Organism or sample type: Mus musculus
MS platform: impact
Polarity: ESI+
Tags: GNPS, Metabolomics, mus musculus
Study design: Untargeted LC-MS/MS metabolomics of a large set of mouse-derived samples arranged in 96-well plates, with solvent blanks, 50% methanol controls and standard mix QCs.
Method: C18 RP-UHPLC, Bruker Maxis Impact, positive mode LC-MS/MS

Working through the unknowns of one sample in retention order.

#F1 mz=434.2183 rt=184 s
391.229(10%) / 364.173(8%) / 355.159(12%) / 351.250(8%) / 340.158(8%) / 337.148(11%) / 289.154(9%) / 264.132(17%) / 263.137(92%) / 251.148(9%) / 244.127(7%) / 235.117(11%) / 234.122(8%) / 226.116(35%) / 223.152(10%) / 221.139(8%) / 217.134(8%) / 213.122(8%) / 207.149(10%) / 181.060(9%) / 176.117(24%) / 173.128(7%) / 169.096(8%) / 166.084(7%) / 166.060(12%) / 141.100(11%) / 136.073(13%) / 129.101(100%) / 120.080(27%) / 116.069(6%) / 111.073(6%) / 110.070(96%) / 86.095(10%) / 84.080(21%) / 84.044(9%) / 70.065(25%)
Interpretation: Low-mass fragments fit 86.095 C5H12N+, 84.080 C5H10N+, 70.065 C4H8N+. Commonly read as 84.080 (lysine or pipecolate immonium), 70.065 (proline immonium), though other structures fit.

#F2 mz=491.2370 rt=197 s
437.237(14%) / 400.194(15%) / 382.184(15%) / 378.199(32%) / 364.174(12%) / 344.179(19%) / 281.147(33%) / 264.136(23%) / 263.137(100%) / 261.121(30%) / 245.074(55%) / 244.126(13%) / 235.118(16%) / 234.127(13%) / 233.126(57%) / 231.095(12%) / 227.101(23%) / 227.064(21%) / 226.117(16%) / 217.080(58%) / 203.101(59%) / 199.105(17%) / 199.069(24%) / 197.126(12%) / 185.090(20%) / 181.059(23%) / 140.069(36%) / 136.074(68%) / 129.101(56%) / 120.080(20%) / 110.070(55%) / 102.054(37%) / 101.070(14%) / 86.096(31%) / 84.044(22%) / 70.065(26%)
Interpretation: Low-mass fragments fit 102.054 C4H8NO2+, 101.070 C4H9N2O+, 86.096 C5H12N+, 70.065 C4H8N+. Commonly read as 86.096 (leucine or isoleucine immonium), 70.065 (proline immonium), though other structures fit.

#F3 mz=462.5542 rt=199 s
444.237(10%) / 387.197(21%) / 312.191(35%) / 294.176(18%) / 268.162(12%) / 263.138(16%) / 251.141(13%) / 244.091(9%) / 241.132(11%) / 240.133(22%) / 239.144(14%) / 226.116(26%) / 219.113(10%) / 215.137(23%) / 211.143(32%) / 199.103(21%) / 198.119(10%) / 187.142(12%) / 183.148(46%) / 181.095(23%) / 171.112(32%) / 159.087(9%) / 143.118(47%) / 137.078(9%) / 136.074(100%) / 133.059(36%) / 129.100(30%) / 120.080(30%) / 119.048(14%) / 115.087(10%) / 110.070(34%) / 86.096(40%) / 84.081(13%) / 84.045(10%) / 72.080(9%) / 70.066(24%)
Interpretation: Low-mass fragments fit 115.087 C5H11N2O+, 86.096 C5H12N+, 84.081 C5H10N+, 84.045 C4H6NO+, 72.080 C4H10N+, 70.066 C4H8N+. Commonly read as 86.096 (leucine or isoleucine immonium), 70.066 (proline immonium), though other structures fit.

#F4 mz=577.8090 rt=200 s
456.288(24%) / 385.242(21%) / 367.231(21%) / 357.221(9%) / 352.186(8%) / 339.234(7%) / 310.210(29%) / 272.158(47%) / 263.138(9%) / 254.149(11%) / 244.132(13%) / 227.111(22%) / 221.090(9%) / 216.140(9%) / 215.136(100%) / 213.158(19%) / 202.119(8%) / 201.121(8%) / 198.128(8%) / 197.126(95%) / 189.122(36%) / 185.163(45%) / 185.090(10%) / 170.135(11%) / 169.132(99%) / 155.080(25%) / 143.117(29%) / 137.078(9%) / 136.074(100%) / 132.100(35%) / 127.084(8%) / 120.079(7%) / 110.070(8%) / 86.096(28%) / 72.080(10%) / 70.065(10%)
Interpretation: Low-mass fragments fit 86.096 C5H12N+, 72.080 C4H10N+, 70.065 C4H8N+. Commonly read as 86.096 (leucine or isoleucine immonium), though other structures fit.

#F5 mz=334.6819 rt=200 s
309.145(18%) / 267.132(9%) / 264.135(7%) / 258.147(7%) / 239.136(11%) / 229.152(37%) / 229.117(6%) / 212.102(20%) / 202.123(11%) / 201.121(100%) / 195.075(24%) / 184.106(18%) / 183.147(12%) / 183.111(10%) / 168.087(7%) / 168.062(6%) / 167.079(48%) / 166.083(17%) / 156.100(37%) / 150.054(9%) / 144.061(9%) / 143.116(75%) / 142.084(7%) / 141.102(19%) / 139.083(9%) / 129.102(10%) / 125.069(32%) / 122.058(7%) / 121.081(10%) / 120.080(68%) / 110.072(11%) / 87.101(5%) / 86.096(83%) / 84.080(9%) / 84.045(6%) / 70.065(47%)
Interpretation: Low-mass fragments fit 86.096 C5H12N+, 84.080 C5H10N+, 84.045 C4H6NO+, 70.065 C4H8N+. Commonly read as 86.096 (leucine or isoleucine immonium), 70.065 (proline immonium), though other structures fit.

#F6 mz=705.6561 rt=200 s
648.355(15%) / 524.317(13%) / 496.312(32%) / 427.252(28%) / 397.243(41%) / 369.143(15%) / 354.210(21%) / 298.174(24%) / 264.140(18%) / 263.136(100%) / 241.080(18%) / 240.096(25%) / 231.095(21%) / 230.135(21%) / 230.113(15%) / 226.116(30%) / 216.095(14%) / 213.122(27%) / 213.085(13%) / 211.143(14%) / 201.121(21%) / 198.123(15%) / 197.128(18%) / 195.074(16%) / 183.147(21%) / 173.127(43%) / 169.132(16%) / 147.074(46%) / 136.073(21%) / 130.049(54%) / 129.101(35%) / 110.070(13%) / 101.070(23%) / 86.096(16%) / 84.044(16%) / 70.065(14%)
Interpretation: Low-mass fragments fit 101.070 C4H9N2O+, 86.096 C5H12N+, 70.065 C4H8N+. Commonly read as 86.096 (leucine or isoleucine immonium), though other structures fit.

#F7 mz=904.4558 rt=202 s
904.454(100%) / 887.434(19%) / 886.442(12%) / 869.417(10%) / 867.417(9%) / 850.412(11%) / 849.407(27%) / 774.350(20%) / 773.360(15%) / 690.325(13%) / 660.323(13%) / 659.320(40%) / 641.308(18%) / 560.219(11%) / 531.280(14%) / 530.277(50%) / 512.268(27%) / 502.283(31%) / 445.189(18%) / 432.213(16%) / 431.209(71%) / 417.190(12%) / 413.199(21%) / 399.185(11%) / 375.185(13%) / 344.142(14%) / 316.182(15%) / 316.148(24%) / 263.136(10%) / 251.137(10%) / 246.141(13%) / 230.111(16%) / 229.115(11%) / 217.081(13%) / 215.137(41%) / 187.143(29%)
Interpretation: Losses from the precursor: H2O to 886.442, H2O + NH3 to 869.417.

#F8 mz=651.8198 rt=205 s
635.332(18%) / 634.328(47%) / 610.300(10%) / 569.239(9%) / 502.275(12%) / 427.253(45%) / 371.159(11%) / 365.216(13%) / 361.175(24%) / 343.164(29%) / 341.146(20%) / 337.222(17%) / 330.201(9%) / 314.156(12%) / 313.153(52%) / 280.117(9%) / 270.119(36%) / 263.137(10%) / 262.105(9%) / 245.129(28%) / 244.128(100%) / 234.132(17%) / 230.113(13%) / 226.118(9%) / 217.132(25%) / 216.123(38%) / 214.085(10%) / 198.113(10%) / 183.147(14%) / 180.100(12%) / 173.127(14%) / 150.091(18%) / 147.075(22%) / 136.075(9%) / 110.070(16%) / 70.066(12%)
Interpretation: Low-mass fragments fit 147.075 C5H11N2O3+, 70.066 C4H8N+.
